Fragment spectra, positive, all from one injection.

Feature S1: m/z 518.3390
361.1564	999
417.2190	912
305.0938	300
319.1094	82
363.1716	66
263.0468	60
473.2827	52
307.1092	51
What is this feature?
Ranked ion formulas (unconfirmed): C30H49NO4P+ (score 0.42, explains 94%). RT = 1294 s

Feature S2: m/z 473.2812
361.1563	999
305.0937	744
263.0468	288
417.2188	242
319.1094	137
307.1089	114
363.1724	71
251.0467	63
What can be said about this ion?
Ion C28H42O4P+, likely [M+H]+ of C28H41O4P; structure open. RT = 1294 s.
Candidates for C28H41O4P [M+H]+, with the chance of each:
  CC(C)(C)c1cc2c(c(C(C)(C)C)c1)OP(=O)(O)Oc1c-2cc(C(C)(C)C)cc1C(C)(C)C: 49%
  something else: 51%
Peak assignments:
  251.0467 C12H12O4P+
  263.0468 C13H12O4P+
  305.0937 C16H18O4P+
  307.1089 C16H20O4P+
  319.1094 C17H20O4P+
  361.1563 C20H26O4P+
  363.1724 C20H28O4P+
  417.2188 C24H34O4P+

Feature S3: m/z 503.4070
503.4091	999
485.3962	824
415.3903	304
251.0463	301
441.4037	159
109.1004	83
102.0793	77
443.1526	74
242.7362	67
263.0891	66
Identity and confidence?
Ranked ion formulas (unconfirmed): C30H56NaO4+ (score 0.09, explains 44%). Precursor loses H2O to 485.3962. Fragments with one fitting formula: 109.1004 C8H13+. RT = 1302 s

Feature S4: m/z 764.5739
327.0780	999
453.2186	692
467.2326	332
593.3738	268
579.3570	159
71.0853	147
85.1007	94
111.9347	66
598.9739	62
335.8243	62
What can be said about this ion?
Fragments with one fitting formula: 85.1007 C6H13+, 71.0853 C5H11+. RT = 1313 s

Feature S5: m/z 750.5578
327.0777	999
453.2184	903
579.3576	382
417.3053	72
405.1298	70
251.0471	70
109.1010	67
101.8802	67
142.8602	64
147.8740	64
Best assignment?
Fragments with one fitting formula: 109.1010 C8H13+. RT = 1318 s

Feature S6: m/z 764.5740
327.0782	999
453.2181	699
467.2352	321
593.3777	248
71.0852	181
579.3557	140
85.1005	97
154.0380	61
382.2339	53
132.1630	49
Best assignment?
Fragments with one fitting formula: 85.1005 C6H13+, 71.0852 C5H11+. RT = 1322 s

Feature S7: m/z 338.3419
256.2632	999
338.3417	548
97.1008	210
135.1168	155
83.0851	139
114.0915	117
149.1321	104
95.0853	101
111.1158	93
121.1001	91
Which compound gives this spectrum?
A weak lead: FA 22:1 amide, C22H43NO, [M+H]+. This scan alone may not settle the call. RT = 1326 s.
Peak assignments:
  83.0851 C6H11+
  95.0853 C7H11+
  97.1008 C7H13+
  111.1158 C8H15+
  114.0915 C6H12NO+
  121.1001 C9H13+
  135.1168 C10H15+
  149.1321 C11H17+
  256.2632 C16H34NO+
  338.3417 C22H44NO+ precursor

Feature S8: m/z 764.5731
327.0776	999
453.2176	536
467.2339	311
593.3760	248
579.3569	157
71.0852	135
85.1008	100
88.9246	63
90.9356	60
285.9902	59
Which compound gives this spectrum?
Fragments with one fitting formula: 85.1008 C6H13+, 71.0852 C5H11+. RT = 1332 s

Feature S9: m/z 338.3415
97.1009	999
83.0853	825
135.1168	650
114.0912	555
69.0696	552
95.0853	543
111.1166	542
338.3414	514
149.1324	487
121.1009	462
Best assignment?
Ion C22H44NO+, likely [M+H]+ of C22H43NO; structure open. RT = 1333 s.
Peak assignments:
  69.0696 C5H9+
  83.0853 C6H11+
  95.0853 C7H11+
  97.1009 C7H13+
  111.1166 C8H15+
  114.0912 C6H12NO+
  121.1009 C9H13+
  135.1168 C10H15+
  149.1324 C11H17+
  338.3414 C22H44NO+ precursor

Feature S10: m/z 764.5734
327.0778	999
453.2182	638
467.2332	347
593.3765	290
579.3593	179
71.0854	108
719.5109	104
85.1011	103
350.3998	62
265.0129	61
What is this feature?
Fragments with one fitting formula: 85.1011 C6H13+, 71.0854 C5H11+. RT = 1334 s

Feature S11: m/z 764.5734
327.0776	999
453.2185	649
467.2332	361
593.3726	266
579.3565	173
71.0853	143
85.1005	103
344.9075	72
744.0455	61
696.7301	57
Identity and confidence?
Fragments with one fitting formula: 85.1005 C6H13+, 71.0853 C5H11+. RT = 1341 s

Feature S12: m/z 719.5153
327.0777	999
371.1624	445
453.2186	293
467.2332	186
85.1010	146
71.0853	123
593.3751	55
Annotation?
Fragments with one fitting formula: 85.1010 C6H13+, 71.0853 C5H11+. RT = 1348 s

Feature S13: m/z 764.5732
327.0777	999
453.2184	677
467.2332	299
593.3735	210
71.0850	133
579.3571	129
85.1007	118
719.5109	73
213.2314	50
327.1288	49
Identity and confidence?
Fragments with one fitting formula: 85.1007 C6H13+, 71.0850 C5H11+. RT = 1350 s

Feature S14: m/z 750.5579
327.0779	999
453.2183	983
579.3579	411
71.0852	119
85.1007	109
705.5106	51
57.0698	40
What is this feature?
Fragments with one fitting formula: 85.1007 C6H13+, 71.0852 C5H11+. RT = 1351 s

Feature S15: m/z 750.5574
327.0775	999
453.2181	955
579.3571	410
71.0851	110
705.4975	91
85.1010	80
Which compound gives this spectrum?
Ranked ion formulas (unconfirmed): C47H77NO4P+ (score 0.13, explains 63%). Fragments with one fitting formula: 85.1010 C6H13+, 71.0851 C5H11+. RT = 1353 s

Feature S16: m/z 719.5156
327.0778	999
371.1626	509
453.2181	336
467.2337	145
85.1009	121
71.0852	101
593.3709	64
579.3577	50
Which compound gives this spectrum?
Tentative composition C46H72O4P+. This scan alone may not settle the call. RT = 1356 s.
Peak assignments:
  71.0852 C5H11+
  85.1009 C6H13+
  327.0778 C18H16O4P+
  453.2181 C27H34O4P+
  467.2337 C28H36O4P+
  579.3577 C36H52O4P+

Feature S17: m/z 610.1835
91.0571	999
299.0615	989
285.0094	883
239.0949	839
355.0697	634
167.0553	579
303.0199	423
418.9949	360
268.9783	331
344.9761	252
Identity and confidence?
Likely siloxane background ion. RT = 1356 s

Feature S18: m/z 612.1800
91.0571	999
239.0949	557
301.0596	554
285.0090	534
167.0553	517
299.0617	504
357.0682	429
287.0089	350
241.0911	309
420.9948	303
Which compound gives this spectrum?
Likely siloxane background ion. This scan alone may not settle the call. RT = 1358 s

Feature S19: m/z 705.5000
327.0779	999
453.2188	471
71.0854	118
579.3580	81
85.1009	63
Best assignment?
Tentative composition C45H70O4P+. RT = 1358 s.
Candidates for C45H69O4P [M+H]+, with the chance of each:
  tris(2-nonylphenyl) phosphate, CCCCCCCCCc1ccccc1OP(=O)(Oc1ccccc1CCCCCCCCC)Oc1ccccc1CCCCCCCCC: 9%
  tris[2-(7-methyloctyl)phenyl] phosphate, CC(C)CCCCCCc1ccccc1OP(=O)(Oc1ccccc1CCCCCCC(C)C)Oc1ccccc1CCCCCCC(C)C: 7%
  tris(4-nonylphenyl) phosphate, CCCCCCCCCc1ccc(OP(=O)(Oc2ccc(CCCCCCCCC)cc2)Oc2ccc(CCCCCCCCC)cc2)cc1: 7%
  CCCCCCC(C)(C)c1ccc(OP(=O)(Oc2ccc(C(C)(C)CCCCCC)cc2)Oc2ccc(C(C)(C)CCCCCC)cc2)cc1 (in silico): 4%
  something else: 73%
Peak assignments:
  71.0854 C5H11+
  85.1009 C6H13+
  327.0779 C18H16O4P+
  453.2188 C27H34O4P+
  579.3580 C36H52O4P+

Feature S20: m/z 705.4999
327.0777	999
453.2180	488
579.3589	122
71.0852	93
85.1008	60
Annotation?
Tentative composition C45H70O4P+. RT = 1359 s.
Candidates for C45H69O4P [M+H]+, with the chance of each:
  tris(2-nonylphenyl) phosphate, CCCCCCCCCc1ccccc1OP(=O)(Oc1ccccc1CCCCCCCCC)Oc1ccccc1CCCCCCCCC: 9%
  tris[2-(7-methyloctyl)phenyl] phosphate, CC(C)CCCCCCc1ccccc1OP(=O)(Oc1ccccc1CCCCCCC(C)C)Oc1ccccc1CCCCCCC(C)C: 7%
  tris(4-nonylphenyl) phosphate, CCCCCCCCCc1ccc(OP(=O)(Oc2ccc(CCCCCCCCC)cc2)Oc2ccc(CCCCCCCCC)cc2)cc1: 7%
  CCCCCCC(C)(C)c1ccc(OP(=O)(Oc2ccc(C(C)(C)CCCCCC)cc2)Oc2ccc(C(C)(C)CCCCCC)cc2)cc1 (in silico): 4%
  something else: 73%
Peak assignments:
  71.0852 C5H11+
  85.1008 C6H13+
  327.0777 C18H16O4P+
  453.2180 C27H34O4P+
  579.3589 C36H52O4P+

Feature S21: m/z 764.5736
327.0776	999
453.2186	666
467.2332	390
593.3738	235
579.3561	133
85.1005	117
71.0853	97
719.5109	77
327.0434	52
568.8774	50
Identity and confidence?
Fragments with one fitting formula: 85.1005 C6H13+, 71.0853 C5H11+. RT = 1360 s

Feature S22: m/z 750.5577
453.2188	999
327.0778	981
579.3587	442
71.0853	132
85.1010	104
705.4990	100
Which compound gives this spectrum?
Ranked ion formulas (unconfirmed): C47H77NO4P+ (score 0.15, explains 67%). Precursor loses C2H7N to 705.4990. Fragments with one fitting formula: 85.1010 C6H13+, 71.0853 C5H11+. RT = 1360 s

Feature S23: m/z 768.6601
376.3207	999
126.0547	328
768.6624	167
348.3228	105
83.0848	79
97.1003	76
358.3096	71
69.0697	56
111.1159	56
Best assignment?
Tentative composition C48H86N3O4+. RT = 1365 s.
Peak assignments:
  69.0697 C5H9+
  83.0848 C6H11+
  97.1003 C7H13+
  111.1159 C8H15+
  126.0547 C6H8NO2+
  358.3096 C24H40NO+
  376.3207 C24H42NO2+
  768.6624 C48H86N3O4+ precursor

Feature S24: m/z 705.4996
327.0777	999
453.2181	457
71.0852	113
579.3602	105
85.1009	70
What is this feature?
Tentative composition C45H70O4P+. RT = 1367 s.
Candidates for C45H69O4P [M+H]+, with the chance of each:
  tris(2-nonylphenyl) phosphate, CCCCCCCCCc1ccccc1OP(=O)(Oc1ccccc1CCCCCCCCC)Oc1ccccc1CCCCCCCCC: 9%
  tris[2-(7-methyloctyl)phenyl] phosphate, CC(C)CCCCCCc1ccccc1OP(=O)(Oc1ccccc1CCCCCCC(C)C)Oc1ccccc1CCCCCCC(C)C: 7%
  tris(4-nonylphenyl) phosphate, CCCCCCCCCc1ccc(OP(=O)(Oc2ccc(CCCCCCCCC)cc2)Oc2ccc(CCCCCCCCC)cc2)cc1: 7%
  CCCCCCC(C)(C)c1ccc(OP(=O)(Oc2ccc(C(C)(C)CCCCCC)cc2)Oc2ccc(C(C)(C)CCCCCC)cc2)cc1 (in silico): 4%
  something else: 73%
Peak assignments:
  71.0852 C5H11+
  85.1009 C6H13+
  327.0777 C18H16O4P+
  453.2181 C27H34O4P+
  579.3602 C36H52O4P+

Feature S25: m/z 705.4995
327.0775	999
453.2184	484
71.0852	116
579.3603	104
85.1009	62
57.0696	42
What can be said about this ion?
Tentative composition C45H70O4P+. RT = 1369 s.
Candidates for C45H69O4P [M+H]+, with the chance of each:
  tris(2-nonylphenyl) phosphate, CCCCCCCCCc1ccccc1OP(=O)(Oc1ccccc1CCCCCCCCC)Oc1ccccc1CCCCCCCCC: 9%
  tris[2-(7-methyloctyl)phenyl] phosphate, CC(C)CCCCCCc1ccccc1OP(=O)(Oc1ccccc1CCCCCCC(C)C)Oc1ccccc1CCCCCCC(C)C: 7%
  tris(4-nonylphenyl) phosphate, CCCCCCCCCc1ccc(OP(=O)(Oc2ccc(CCCCCCCCC)cc2)Oc2ccc(CCCCCCCCC)cc2)cc1: 7%
  CCCCCCC(C)(C)c1ccc(OP(=O)(Oc2ccc(C(C)(C)CCCCCC)cc2)Oc2ccc(C(C)(C)CCCCCC)cc2)cc1 (in silico): 4%
  something else: 73%
Peak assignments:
  57.0696 C4H9+
  71.0852 C5H11+
  85.1009 C6H13+
  327.0775 C18H16O4P+
  453.2184 C27H34O4P+
  579.3603 C36H52O4P+

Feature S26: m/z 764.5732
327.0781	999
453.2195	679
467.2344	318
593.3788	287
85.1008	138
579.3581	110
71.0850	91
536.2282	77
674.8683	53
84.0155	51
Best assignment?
Fragments with one fitting formula: 85.1008 C6H13+, 71.0850 C5H11+. RT = 1369 s

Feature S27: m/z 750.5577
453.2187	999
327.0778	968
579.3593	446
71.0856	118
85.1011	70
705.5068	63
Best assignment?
Fragments with one fitting formula: 85.1011 C6H13+, 71.0856 C5H11+. RT = 1370 s

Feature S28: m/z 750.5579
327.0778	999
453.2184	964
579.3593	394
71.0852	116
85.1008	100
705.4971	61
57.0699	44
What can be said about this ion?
Fragments with one fitting formula: 85.1008 C6H13+, 71.0852 C5H11+. RT = 1371 s

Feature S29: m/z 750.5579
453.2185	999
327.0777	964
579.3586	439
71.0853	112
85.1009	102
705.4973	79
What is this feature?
Ranked ion formulas (unconfirmed): C47H77NO4P+ (score 0.22, explains 82%). Fragments with one fitting formula: 85.1009 C6H13+, 71.0853 C5H11+. RT = 1379 s

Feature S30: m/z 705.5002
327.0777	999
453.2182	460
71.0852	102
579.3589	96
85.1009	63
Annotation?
Tentative composition C45H70O4P+. RT = 1379 s.
Candidates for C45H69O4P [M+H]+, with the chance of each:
  tris(2-nonylphenyl) phosphate, CCCCCCCCCc1ccccc1OP(=O)(Oc1ccccc1CCCCCCCCC)Oc1ccccc1CCCCCCCCC: 9%
  tris[2-(7-methyloctyl)phenyl] phosphate, CC(C)CCCCCCc1ccccc1OP(=O)(Oc1ccccc1CCCCCCC(C)C)Oc1ccccc1CCCCCCC(C)C: 7%
  tris(4-nonylphenyl) phosphate, CCCCCCCCCc1ccc(OP(=O)(Oc2ccc(CCCCCCCCC)cc2)Oc2ccc(CCCCCCCCC)cc2)cc1: 7%
  CCCCCCC(C)(C)c1ccc(OP(=O)(Oc2ccc(C(C)(C)CCCCCC)cc2)Oc2ccc(C(C)(C)CCCCCC)cc2)cc1 (in silico): 4%
  something else: 73%
Peak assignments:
  71.0852 C5H11+
  85.1009 C6H13+
  327.0777 C18H16O4P+
  453.2182 C27H34O4P+
  579.3589 C36H52O4P+

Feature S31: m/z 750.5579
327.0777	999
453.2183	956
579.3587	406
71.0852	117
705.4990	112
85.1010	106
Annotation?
Precursor loses C2H7N to 705.4990. Fragments with one fitting formula: 85.1010 C6H13+, 71.0852 C5H11+. RT = 1381 s

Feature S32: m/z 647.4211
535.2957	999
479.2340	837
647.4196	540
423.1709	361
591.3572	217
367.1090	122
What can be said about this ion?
Ranked ion formulas (unconfirmed): C30H63O14+ (score 0.68, explains 55%). The first would be C30H62O14 as [M+H]+. Assuming C30H63O14+: assigned ions: 591.3572 C26H55O14+, 535.2957 C22H47O14+, 479.2340 C18H39O14+, 423.1709 C14H31O14+. Precursor loses C4H8 to 591.3572. RT = 1385 s

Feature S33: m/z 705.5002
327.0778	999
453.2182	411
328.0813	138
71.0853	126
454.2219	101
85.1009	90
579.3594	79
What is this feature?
Tentative composition C45H70O4P+. RT = 1386 s.
Candidates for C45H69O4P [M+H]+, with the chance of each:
  tris(2-nonylphenyl) phosphate, CCCCCCCCCc1ccccc1OP(=O)(Oc1ccccc1CCCCCCCCC)Oc1ccccc1CCCCCCCCC: 9%
  tris[2-(7-methyloctyl)phenyl] phosphate, CC(C)CCCCCCc1ccccc1OP(=O)(Oc1ccccc1CCCCCCC(C)C)Oc1ccccc1CCCCCCC(C)C: 7%
  tris(4-nonylphenyl) phosphate, CCCCCCCCCc1ccc(OP(=O)(Oc2ccc(CCCCCCCCC)cc2)Oc2ccc(CCCCCCCCC)cc2)cc1: 7%
  CCCCCCC(C)(C)c1ccc(OP(=O)(Oc2ccc(C(C)(C)CCCCCC)cc2)Oc2ccc(C(C)(C)CCCCCC)cc2)cc1 (in silico): 4%
  something else: 73%
Peak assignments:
  71.0853 C5H11+
  85.1009 C6H13+
  327.0778 C18H16O4P+
  453.2182 C27H34O4P+
  579.3594 C36H52O4P+

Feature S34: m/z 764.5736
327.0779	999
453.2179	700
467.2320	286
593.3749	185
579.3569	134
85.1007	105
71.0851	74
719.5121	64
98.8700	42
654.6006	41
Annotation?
Fragments with one fitting formula: 85.1007 C6H13+, 71.0851 C5H11+. RT = 1386 s

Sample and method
Source given for the study: environmental samples
Acquired on: Q Exactive
Preparation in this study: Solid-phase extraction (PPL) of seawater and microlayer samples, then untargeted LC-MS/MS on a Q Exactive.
This injection: extract: solid-phase extraction (PPL); setting: seaspray mesocosm; material: sea surface microlayer
Dataset: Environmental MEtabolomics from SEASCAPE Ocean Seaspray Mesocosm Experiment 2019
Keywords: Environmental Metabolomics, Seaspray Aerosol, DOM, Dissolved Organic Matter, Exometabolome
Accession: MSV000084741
